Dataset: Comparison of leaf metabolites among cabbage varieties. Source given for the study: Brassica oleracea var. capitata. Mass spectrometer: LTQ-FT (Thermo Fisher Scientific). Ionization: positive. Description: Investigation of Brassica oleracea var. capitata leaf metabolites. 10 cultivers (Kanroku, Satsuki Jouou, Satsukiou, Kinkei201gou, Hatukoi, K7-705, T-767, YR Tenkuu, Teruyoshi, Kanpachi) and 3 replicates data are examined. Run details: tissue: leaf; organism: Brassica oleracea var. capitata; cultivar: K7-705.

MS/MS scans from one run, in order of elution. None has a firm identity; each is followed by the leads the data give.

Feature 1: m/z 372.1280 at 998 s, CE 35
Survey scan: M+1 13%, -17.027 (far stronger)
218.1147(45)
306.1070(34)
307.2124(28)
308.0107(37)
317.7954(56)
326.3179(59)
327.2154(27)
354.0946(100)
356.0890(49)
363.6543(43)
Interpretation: Tentative composition C16H22NO9+. Another ion of the same compound would help confirm this. Some main peaks are unassigned, so the spectrum may be mixed.

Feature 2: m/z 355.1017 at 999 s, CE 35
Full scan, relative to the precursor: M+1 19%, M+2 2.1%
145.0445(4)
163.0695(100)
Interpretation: The ion is C16H19O9+. A better scan would help confirm this. Some main peaks are unassigned, so the spectrum may be mixed.

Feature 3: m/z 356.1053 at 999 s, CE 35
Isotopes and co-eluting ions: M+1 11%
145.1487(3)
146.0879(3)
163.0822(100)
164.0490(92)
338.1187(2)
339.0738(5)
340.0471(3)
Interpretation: The ion is C16H19O9+. What was isolated is the M+1 isotope of that ion.

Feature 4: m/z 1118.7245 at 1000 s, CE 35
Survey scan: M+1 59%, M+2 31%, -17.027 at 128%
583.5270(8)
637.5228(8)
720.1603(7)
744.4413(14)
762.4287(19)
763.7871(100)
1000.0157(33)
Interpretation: Tentative composition C60H96N9O11+. Another ion of the same compound would help confirm this. Some main peaks are unassigned, so the spectrum may be mixed.

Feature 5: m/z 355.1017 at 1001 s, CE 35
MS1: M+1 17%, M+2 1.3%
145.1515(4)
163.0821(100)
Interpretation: The ion is C16H19O9+. A better scan would help confirm this.

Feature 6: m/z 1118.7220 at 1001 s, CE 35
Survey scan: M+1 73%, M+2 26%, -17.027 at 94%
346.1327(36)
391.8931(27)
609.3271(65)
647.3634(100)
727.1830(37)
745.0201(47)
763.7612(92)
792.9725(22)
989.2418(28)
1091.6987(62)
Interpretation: Tentative composition C60H96N9O11+. Another ion of the same compound would help confirm this. Some main peaks are unassigned, so the spectrum may be mixed.

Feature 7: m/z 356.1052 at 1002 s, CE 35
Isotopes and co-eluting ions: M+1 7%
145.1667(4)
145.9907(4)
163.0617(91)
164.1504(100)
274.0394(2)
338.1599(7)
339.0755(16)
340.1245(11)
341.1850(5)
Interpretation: Tentative composition C16H19O9+. What was isolated is the M+1 isotope of that ion.

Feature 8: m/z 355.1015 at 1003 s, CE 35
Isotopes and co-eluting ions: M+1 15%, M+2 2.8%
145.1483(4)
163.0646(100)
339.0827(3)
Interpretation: The ion is C16H19O9+. A better scan would help confirm this. Some main peaks are unassigned, so the spectrum may be mixed.
